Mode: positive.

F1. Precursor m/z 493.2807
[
#1 72.0807 <8%> <C4H10N+>
#2 84.0807 <31%> <C5H10N+>
#3 98.0964 <11%> <C6H12N+>
#4 112.1121 <25%> <C7H14N+>
#5 113.0706 <10%> <C5H9N2O+>
#6 129.1383 <12%> <C7H17N2+>
#7 155.1177 <24%> <C8H15N2O+>
#8 212.1762 <8%> <C11H22N3O+>
#9 251.0695 <10%> <C16H11O3+>
#10 493.2803 <100%> <precursor>
]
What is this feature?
Tentatively O=C1CC2NCCCNCCCCN(CCCN1)C(=O)C1c3c(cccc32)OC1c1ccc(O)cc1 or a related isomer (C28H36N4O4, [M+H]+). tR 3.4 min.
Chance of each structure for C28H36N4O4 [M+H]+: 0.30 O=C1C2c3cc(ccc3OC2c2ccc(O)cc2)C2CC(O)=NCCCN1CCCCNCCCN2; 0.18 O=C1CC2NCCCNCCCCN(CCCN1)C(=O)C1c3c(cccc32)OC1c1ccc(O)cc1; 0.08 O=C1CC2NCCCNCCCCN(CCCN1)C(=O)C=Cc1ccc(O)c(c1)Oc1ccc2cc1; 0.44 something else

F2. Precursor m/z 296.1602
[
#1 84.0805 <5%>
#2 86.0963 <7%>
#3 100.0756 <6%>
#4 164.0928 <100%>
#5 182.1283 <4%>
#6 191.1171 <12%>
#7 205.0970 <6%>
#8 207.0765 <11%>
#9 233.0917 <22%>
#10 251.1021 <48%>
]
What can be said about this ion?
Best ion formula, uncertain: C14H22N3O4+. This scan alone may not settle the call. tR 3.4 min.

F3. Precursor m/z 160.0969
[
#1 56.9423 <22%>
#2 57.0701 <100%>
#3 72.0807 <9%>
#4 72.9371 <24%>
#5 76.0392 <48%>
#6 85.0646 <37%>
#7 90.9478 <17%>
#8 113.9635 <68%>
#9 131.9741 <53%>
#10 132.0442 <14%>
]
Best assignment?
Likely formula C7H13NO3 ([M+H]+, ion C7H14NO3+). Much of the strong signal is not assigned to this ion. tR 3.4 min.

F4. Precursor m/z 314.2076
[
#1 70.0650 <22%> <C4H8N+>
#2 72.0807 <12%> <C4H10N+>
#3 84.0807 <35%> <C5H10N+>
#4 85.0283 <28%> <C4H5O2+>
#5 86.0962 <12%> <C5H12N+>
#6 122.0964 <21%> <C8H12N+>
#7 223.1792 <8%>
#8 251.1746 <17%> <C14H23N2O2+ (loss of CH5NO2)>
#9 269.1848 <35%> <C14H25N2O3+ (loss of CH3NO)>
#10 314.2068 <100%> <precursor>
]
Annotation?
Likely formula C15H27N3O4 ([M+H]+, ion C15H28N3O4+). This scan alone may not settle the call. tR 3.4 min.
Chance of each structure for C15H27N3O4 [M+H]+: 0.18 Val-Pro-Val, CC(C)C(N)C(=O)N1CCCC1C(=O)NC(C(=O)O)C(C)C; 0.07 Pro-Val-Val, CC(C)C(NC(=O)C(NC(=O)C1CCCN1)C(C)C)C(=O)O; 0.05 Val-Val-Pro, CC(C)C(N)C(=O)NC(C(=O)N1CCCC1C(=O)O)C(C)C; 0.70 something else

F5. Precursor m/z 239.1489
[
#1 89.0596 <100%> <C4H9O2+ (*CCOCCO)>
#2 91.0671 <6%>
#3 107.0702 <4%> <C4H11O3+ (*OCCOCCO)>
#4 133.0857 <39%> <C6H13O3+ (*CCOCCOCCO)>
#5 134.0961 <4%>
#6 134.9907 <3%>
#7 151.0971 <4%> <C6H15O4+ (*OCCOCCOCCO)>
#8 177.1119 <7%> <C8H17O4+ (*CCOCCOCCOCCO)>
#9 197.7728 <3%>
#10 239.1472 <12%> <precursor>
]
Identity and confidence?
Likely pentaethylene glycol, OCCOCCOCCOCCOCCO (C10H22O6, [M+H]+). tR 3.4 min.
Chance of each structure for C10H22O6 [M+H]+: 0.89 pentaethylene glycol, OCCOCCOCCOCCOCCO; 0.11 something else

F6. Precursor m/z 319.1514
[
#1 56.0497 <7%> <C3H6N+>
#2 132.0442 <14%> <C8H6NO+>
#3 150.0545 <6%> <C8H8NO2+>
#4 187.0864 <7%> <C11H11N2O+>
#5 231.0757 <27%> <C12H11N2O3+ (loss of C2H8N4)>
#6 233.1384 <7%> <C12H17N4O+ (loss of C2H2N2O2)>
#7 259.1186 <24%> <C13H15N4O2+ (loss of CH4N2O)>
#8 277.1291 <92%> <C13H17N4O3+ (loss of CH2N2)>
#9 302.1244 <42%> <C14H16N5O3+ (loss of NH3)>
#10 319.1510 <100%> <precursor>
]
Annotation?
Best ion formula, uncertain: C14H19N6O3+. This scan alone may not settle the call. tR 3.4 min.

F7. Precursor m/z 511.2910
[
#1 58.0653 <12%> <C3H8N+>
#2 70.0651 <14%> <C4H8N+>
#3 72.0807 <12%> <C4H10N+>
#4 84.0806 <39%> <C5H10N+>
#5 112.1119 <74%> <C7H14N+>
#6 129.1386 <25%> <C7H17N2+>
#7 225.0530 <7%>
#8 267.0657 <11%>
#9 437.2040 <10%>
#10 511.2911 <100%> <precursor>
]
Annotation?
Best ion formula, uncertain: C28H39N4O5+. This ion alone may not settle the call. tR 3.5 min.

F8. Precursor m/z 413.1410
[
#1 70.0650 <9%> <C4H8N+>
#2 84.0807 <6%> <C5H10N+>
#3 86.0963 <4%>
#4 110.0707 <6%> <C5H8N3+>
#5 120.0653 <6%> <C4H10NO3+ (*NC(C(=O)O)C(C)O)>
#6 123.0441 <6%> <C7H7O2+>
#7 136.0617 <100%> <C5H6N5+ protonated adenine>
#8 162.0408 <56%> <C6H4N5O+>
#9 281.0989 <47%> <C10H13N6O4+ (*n1cnc2c(NC(=O)NC(C(=O)O)C(C)O)ncnc21)>
#10 281.1469 <4%>
]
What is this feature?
Likely N6-Threonylcarbamoyladenosine, CC(O)C(NC(=O)Nc1ncnc2c1ncn2C1OC(CO)C(O)C1O)C(=O)O (C15H20N6O8, [M+H]+). tR 3.5 min.
Chance of each structure for C15H20N6O8 [M+H]+: 0.75 N6-Threonylcarbamoyladenosine, CC(O)C(NC(=O)Nc1ncnc2c1ncn2C1OC(CO)C(O)C1O)C(=O)O; 0.25 something else

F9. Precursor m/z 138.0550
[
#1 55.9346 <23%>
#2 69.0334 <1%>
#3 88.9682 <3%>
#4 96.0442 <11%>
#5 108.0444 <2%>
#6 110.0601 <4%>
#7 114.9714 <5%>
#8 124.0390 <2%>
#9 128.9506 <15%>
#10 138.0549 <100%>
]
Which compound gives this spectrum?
Ion formula C7H8NO2+; adduct and structure open. tR 3.5 min.

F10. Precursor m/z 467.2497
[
#1 84.0807 <15%> <C5H10N+>
#2 86.0963 <9%> <C5H12N+>
#3 110.0965 <4%> <C7H12N+>
#4 191.1176 <15%> <C11H15N2O+>
#5 193.1333 <4%> <C11H17N2O+>
#6 275.1748 <4%> <C16H23N2O2+>
#7 318.2167 <9%> <C18H28N3O2+>
#8 362.2067 <16%> <C19H28N3O4+>
#9 425.2393 <6%> <C20H33N4O6+ (loss of C2H2O)>
#10 467.2493 <100%> <precursor>
]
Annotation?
Best ion formula, uncertain: C22H35N4O7+. tR 3.5 min.
Chance of each structure for C22H34N4O7 [M+H]+: 0.11 CC(=O)NC(CCCCN=c1ccn(CCCCC(NC(C)=O)C(=O)O)c(C)c1O)C(=O)O; 0.89 something else

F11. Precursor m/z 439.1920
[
#1 70.0651 <26%> <C4H8N+>
#2 84.0805 <34%> <C5H10N+>
#3 148.1121 <25%> <C10H14N+>
#4 178.0495 <30%> <C9H8NO3+>
#5 179.0331 <36%> <C9H7O4+>
#6 196.0606 <38%> <C9H10NO4+>
#7 251.1386 <84%>
#8 316.1020 <33%>
#9 358.1119 <100%> <C15H20NO9+ (loss of C2H11NO2)>
#10 376.1223 <57%> <C15H22NO10+ (loss of C2H9NO)>
]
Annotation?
Likely formula C17H27NO11 ([M+NH4]+, ion C17H31N2O11+). tR 3.5 min.

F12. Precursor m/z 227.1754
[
#1 55.0545 <15%> <C4H7+>
#2 83.0852 <8%> <C6H11+>
#3 100.1120 <100%> <C6H14N+>
#4 111.0204 <8%>
#5 149.0958 <6%> <C10H13O+ (loss of C2H10N2O)>
#6 181.1446 <6%>
#7 191.1060 <6%>
#8 209.1645 <17%> <C12H21N2O+ (loss of H2O)>
#9 210.0761 <6%>
#10 227.1746 <44%> <precursor>
]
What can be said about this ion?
Likely formula C12H22N2O2 ([M+H]+, ion C12H23N2O2+). tR 3.6 min.
Chance of each structure for C12H22N2O2 [M+H]+: 0.43 1,8-diazacyclotetradecane-2,7-dione, O=C1CCCCC(=O)NCCCCCCN1; 0.57 something else

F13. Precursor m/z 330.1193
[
#1 70.0651 <11%> <C4H8N+>
#2 83.0601 <3%>
#3 104.0493 <3%>
#4 105.0573 <25%> <C7H7N+•>
#5 120.0442 <5%> <C7H6NO+>
#6 132.0444 <100%> <C8H6NO+>
#7 137.0471 <10%> <C7H7NO2+•>
#8 216.1121 <4%> <C12H14N3O+>
#9 244.1076 <20%> <C13H14N3O2+ (loss of C2H2N2O2)>
#10 330.1185 <24%> <precursor>
]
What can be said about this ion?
Likely formula C15H15N5O4 ([M+H]+, ion C15H16N5O4+). tR 3.6 min.

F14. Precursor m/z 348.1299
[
#1 70.0650 <8%> <C4H8N+>
#2 84.0805 <7%> <C5H10N+>
#3 105.0570 <14%> <C7H7N+•>
#4 120.0439 <4%> <C7H6NO+>
#5 132.0444 <76%> <C8H6NO+>
#6 133.0522 <4%>
#7 137.0470 <4%>
#8 244.1081 <18%> <C13H14N3O2+>
#9 330.1196 <30%> <C15H16N5O4+ (loss of H2O)>
#10 348.1294 <100%> <precursor>
]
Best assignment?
Best ion formula, uncertain: C15H18N5O5+. This ion alone may not settle the call. tR 3.6 min.

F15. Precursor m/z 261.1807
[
#1 86.0962 <17%> <C5H12N+>
#2 95.0854 <100%> <C7H11+>
#3 105.0696 <16%> <C8H9+>
#4 141.0910 <19%> <C8H13O2+>
#5 145.0760 <17%> <C9H9N2+>
#6 159.1017 <16%> <C8H15O3+>
#7 170.0598 <49%>
#8 188.0701 <52%>
#9 197.1286 <18%> <C10H17N2O2+ (loss of C2H8O2)>
#10 216.1226 <68%> <C10H18NO4+ (loss of C2H7N)>
]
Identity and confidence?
Best ion formula, uncertain: C12H25N2O4+. This ion alone may not settle the call. tR 3.7 min.

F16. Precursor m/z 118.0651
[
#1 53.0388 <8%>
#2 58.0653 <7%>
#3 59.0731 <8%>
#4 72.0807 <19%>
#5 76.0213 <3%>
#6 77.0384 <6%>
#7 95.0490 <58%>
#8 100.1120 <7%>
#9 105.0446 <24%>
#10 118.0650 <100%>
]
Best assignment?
Best ion formula, uncertain: C8H8N+. tR 3.7 min.

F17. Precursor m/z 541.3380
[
#1 84.0806 <16%> <C5H10N+>
#2 107.0490 <15%> <C7H7O+>
#3 112.1119 <36%> <C7H14N+>
#4 129.1384 <14%> <C7H17N2+>
#5 151.0752 <7%> <C9H11O2+>
#6 155.1177 <8%> <C8H15N2O+>
#7 163.0750 <20%> <C10H11O2+>
#8 191.0699 <95%> <C11H11O3+>
#9 248.1274 <13%> <C14H18NO3+>
#10 541.3372 <100%> <precursor>
]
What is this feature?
Likely formula C30H44N4O5 ([M+H]+, ion C30H45N4O5+). tR 3.7 min.

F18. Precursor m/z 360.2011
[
#1 60.0809 <25%> <C3H10N+>
#2 67.0542 <21%> <C5H7+>
#3 85.0283 <90%> <C4H5O2+>
#4 86.0963 <28%> <C5H12N+>
#5 93.0697 <21%> <C7H9+>
#6 97.0647 <33%> <C6H9O+>
#7 109.1011 <86%> <C8H13+>
#8 139.0753 <47%> <C8H11O2+>
#9 316.2112 <68%> <C16H30NO5+ (loss of CO2)>
#10 360.2010 <100%> <precursor>
]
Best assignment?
A weak lead: CAR 10:2;O3, C17H29NO7, [M+H]+. tR 3.7 min.

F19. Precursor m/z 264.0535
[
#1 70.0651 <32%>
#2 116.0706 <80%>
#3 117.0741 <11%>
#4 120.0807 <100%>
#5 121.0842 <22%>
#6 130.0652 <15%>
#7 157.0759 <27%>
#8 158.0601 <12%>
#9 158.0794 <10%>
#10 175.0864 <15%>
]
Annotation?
Low-mass fragments fit 157.0759 C10H9N2+, 130.0652 C9H8N+, 120.0807 C8H10N+, 116.0706 C5H10NO2+, 70.0651 C4H8N+. Possible markers: 120.0807 (phenylalanine immonium), 70.0651 (proline immonium). Ranked ion formulas (unconfirmed): C12H11ClN3O2+, score 0.24; C9H14NO6S+, score 0.12. tR 3.8 min.

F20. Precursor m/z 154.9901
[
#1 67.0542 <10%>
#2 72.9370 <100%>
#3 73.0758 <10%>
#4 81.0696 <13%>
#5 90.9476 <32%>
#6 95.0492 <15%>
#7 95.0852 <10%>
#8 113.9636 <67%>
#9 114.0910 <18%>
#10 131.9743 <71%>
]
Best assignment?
Reads as iron adduct ion (FeC4H7N2O+). tR 3.9 min.

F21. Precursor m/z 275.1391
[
#1 61.0108 <2%>
#2 70.0651 <100%> <C4H8N+>
#3 86.0963 <3%>
#4 91.0674 <2%>
#5 104.0526 <4%>
#6 116.0706 <21%> <C5H10NO2+>
#7 120.0806 <2%>
#8 132.0807 <4%> <C9H10N+>
#9 275.1386 <21%> <precursor>
]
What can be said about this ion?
Best ion formula, uncertain: C15H19N2O3+. tR 3.9 min.
Chance of each structure for C15H18N2O3 [M+H]+: 0.09 O=C(O)C1Cc2ccccc2CN1C(=O)C1CCCN1; 0.04 O=C(NC1(C(=O)O)Cc2ccccc2C1)C1CCCN1 (in silico); 0.87 something else

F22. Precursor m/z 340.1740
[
#1 57.0336 <7%> <C3H5O+>
#2 60.0809 <5%> <C3H10N+>
#3 70.0650 <24%> <C4H8N+>
#4 84.0807 <6%> <C5H10N+>
#5 85.0282 <100%> <C4H5O2+>
#6 105.0698 <19%> <C8H9+>
#7 133.0649 <16%> <C9H9O+>
#8 151.0753 <6%> <C9H11O2+>
#9 161.0604 <6%> <C10H9O2+>
#10 340.1757 <57%> <precursor>
]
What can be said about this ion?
Best ion formula, uncertain: C17H26NO6+. tR 3.9 min.

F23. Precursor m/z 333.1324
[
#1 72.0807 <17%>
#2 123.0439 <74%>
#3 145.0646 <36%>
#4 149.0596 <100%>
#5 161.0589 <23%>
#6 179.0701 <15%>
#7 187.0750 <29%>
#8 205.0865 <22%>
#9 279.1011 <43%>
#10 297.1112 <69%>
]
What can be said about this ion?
Mass differences fit 2 H2O to 297.1112, 3 H2O to 279.1011, C6H10O4 to 187.0750. Low-mass fragments fit 123.0439 C7H7O2+, 72.0807 C4H10N+. tR 3.9 min.

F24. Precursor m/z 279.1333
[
#1 82.0650 <75%> <C5H8N+>
#2 84.0806 <62%> <C5H10N+>
#3 94.0652 <41%> <C6H8N+>
#4 122.0599 <63%> <C7H8NO+>
#5 134.0959 <42%> <C9H12N+>
#6 146.0963 <44%> <C10H12N+>
#7 148.1121 <100%> <C10H14N+>
#8 149.0232 <53%> <C8H5O3+>
#9 175.1228 <94%> <C11H15N2+>
#10 237.1229 <32%> <C12H17N2O3+ (loss of C2H2O)>
]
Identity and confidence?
Best ion formula, uncertain: C14H19N2O4+. tR 3.9 min.

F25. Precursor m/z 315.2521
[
#1 55.0545 <16%> <C4H7+>
#2 69.0698 <35%> <C5H9+>
#3 81.0697 <21%> <C6H9+>
#4 93.0699 <23%> <C7H9+>
#5 97.1010 <19%> <C7H13+>
#6 114.0662 <100%>
#7 121.1012 <52%> <C9H13+>
#8 139.1117 <53%> <C9H15O+>
#9 203.1275 <92%> <C10H19O4+>
#10 259.1893 <38%> <C14H27O4+ (*OC(=O)CCCCCCCCC(=O)OCCCC)>
]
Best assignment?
Likely Dibutyl sebacate, CCCCOC(=O)CCCCCCCCC(=O)OCCCC (C18H34O4, [M+H]+). Likely class: Fatty Acyls. tR 4.0 min.
Chance of each structure for C18H34O4 [M+H]+: 0.88 Dibutyl sebacate, CCCCOC(=O)CCCCCCCCC(=O)OCCCC; 0.12 something else

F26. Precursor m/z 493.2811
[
#1 84.0806 <11%> <C5H10N+>
#2 98.0964 <10%> <C6H12N+>
#3 100.0756 <10%> <C5H10NO+>
#4 112.1120 <10%> <C7H14N+>
#5 119.0490 <29%> <C8H7O+>
#6 120.0569 <23%> <C8H8O+•>
#7 155.1177 <20%> <C8H15N2O+>
#8 251.0694 <13%> <C16H11O3+>
#9 265.0854 <33%> <C17H13O3+>
#10 493.2800 <100%> <precursor>
]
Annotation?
Likely formula C28H36N4O4 ([M+H]+, ion C28H37N4O4+). tR 4.0 min.
Chance of each structure for C28H36N4O4 [M+H]+: 0.24 O=C1C2c3cc(ccc3OC2c2ccc(O)cc2)C2CC(O)=NCCCN1CCCCNCCCN2; 0.20 O=C1CC2NCCCNCCCCN(CCCN1)C(=O)C=Cc1ccc(O)c(c1)Oc1ccc2cc1; 0.06 O=C1CC2NCCCNCCCCN(CCCN1)C(=O)C1c3c(cccc32)OC1c1ccc(O)cc1; 0.03 O=C1CC2NCCCCNCCCN(CCCN1)C(=O)C1c3cc2ccc3OC1c1ccc(O)cc1; 0.47 something else

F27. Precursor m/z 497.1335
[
#1 76.0214 <35%> <C2H6NS+>
#2 84.0806 <100%> <C5H10N+>
#3 100.0755 <80%> <C5H10NO+>
#4 112.1119 <93%> <C7H14N+>
#5 113.1153 <31%>
#6 130.0497 <49%> <C5H8NO3+>
#7 155.1176 <52%> <C8H15N2O+>
#8 225.0904 <51%>
#9 226.0939 <52%> <C10H14N2O4+•>
#10 467.2715 <30%>
]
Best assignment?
Best ion formula, uncertain: C20H25N4O9S+. tR 4.0 min.

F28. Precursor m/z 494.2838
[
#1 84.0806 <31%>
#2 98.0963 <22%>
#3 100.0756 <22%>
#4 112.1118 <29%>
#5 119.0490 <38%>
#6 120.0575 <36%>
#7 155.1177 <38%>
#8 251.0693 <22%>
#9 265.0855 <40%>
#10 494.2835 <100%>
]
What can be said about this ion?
Best ion formula, uncertain: C28H37N4O4+. What was isolated is the M+1 isotope of that ion. tR 4.0 min.

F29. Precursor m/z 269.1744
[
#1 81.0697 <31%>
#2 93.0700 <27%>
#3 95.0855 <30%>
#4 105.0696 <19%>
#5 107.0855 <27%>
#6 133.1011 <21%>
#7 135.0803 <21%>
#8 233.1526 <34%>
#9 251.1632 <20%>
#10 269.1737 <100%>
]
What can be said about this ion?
Mass differences fit H2O to 251.1632, 2 H2O to 233.1526. Low-mass fragments fit 135.0803 C9H11O+, 133.1011 C10H13+, 107.0855 C8H11+, 105.0696 C8H9+, 95.0855 C7H11+, 93.0700 C7H9+, 81.0697 C6H9+. tR 4.0 min.

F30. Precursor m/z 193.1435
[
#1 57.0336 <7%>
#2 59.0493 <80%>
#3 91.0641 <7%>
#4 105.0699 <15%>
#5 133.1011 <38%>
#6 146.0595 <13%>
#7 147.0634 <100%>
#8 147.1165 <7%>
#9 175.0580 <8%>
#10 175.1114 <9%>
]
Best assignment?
Best ion formula, uncertain: C9H21O4+. Much of the strong signal is not assigned to this ion. tR 4.0 min.

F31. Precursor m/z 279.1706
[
#1 69.0699 <11%> <C5H9+>
#2 84.0806 <5%> <C5H10N+>
#3 86.0963 <100%> <C5H12N+>
#4 108.0440 <4%>
#5 120.0807 <32%> <C8H10N+>
#6 148.1120 <7%> <C10H14N+>
#7 149.0231 <14%> <C8H5O3+>
#8 166.0860 <5%> <C9H12NO2+>
#9 175.1222 <6%> <C11H15N2+>
#10 279.1690 <7%> <precursor>
]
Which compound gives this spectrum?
Likely H-Leu-Phe-OH, CC(C)CC(N)C(=O)NC(Cc1ccccc1)C(=O)O or a close isomer (C15H22N2O3, [M+H]+). tR 4.0 min.
Chance of each structure for C15H22N2O3 [M+H]+: 0.50 H-Leu-Phe-OH, CC(C)CC(N)C(=O)NC(Cc1ccccc1)C(=O)O; 0.06 H-Ile-Phe, CCC(C)C(N)C(=O)NC(Cc1ccccc1)C(=O)O; 0.44 something else

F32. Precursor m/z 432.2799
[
#1 70.0651 <3%>
#2 72.0807 <4%>
#3 86.0963 <3%>
#4 87.0440 <5%> <C4H7O2+>
#5 89.0596 <100%> <C4H9O2+ (*CCOCCO)>
#6 107.0706 <3%>
#7 133.0858 <60%> <C6H13O3+ (*CCOCCOCCO)>
#8 177.1120 <18%> <C8H17O4+ (*CCOCCOCCOCCO)>
#9 221.1380 <6%> <C10H21O5+ (*CCOCCOCCOCCOCCO)>
#10 415.2528 <32%> <C18H39O10+ (loss of NH3)>
]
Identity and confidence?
Likely Nonaethylene glycol, OCCOCCOCCOCCOCCOCCOCCOCCOCCO (C18H38O10, [M+NH4]+). tR 4.1 min.
Chance of each structure for C18H38O10 [M+NH4]+: 0.87 Nonaethylene glycol, OCCOCCOCCOCCOCCOCCOCCOCCOCCO; 0.13 something else

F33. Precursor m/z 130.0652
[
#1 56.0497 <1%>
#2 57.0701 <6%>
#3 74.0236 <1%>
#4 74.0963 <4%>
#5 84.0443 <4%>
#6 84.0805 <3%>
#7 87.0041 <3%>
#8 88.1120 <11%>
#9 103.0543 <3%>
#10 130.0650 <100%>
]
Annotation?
Best ion formula, uncertain: C9H8N+. May be an in-source fragment. tR 4.1 min.

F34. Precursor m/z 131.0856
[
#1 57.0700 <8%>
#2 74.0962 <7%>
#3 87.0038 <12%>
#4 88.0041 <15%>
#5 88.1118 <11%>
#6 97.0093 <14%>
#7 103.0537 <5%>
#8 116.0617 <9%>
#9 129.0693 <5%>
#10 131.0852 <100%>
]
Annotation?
Mass differences fit C2H4 to 103.0537. Low-mass fragments fit 129.0693 C10H9+, 103.0537 C8H7+. tR 4.1 min.

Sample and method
Sample origin: Mus musculus
Acquired on: Q Exactive
Study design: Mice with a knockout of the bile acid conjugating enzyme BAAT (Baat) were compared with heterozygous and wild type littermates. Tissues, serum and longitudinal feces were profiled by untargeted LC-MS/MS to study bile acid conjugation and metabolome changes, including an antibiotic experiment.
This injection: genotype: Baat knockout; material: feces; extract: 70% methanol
Project: BAAT knockout mouse metabolome
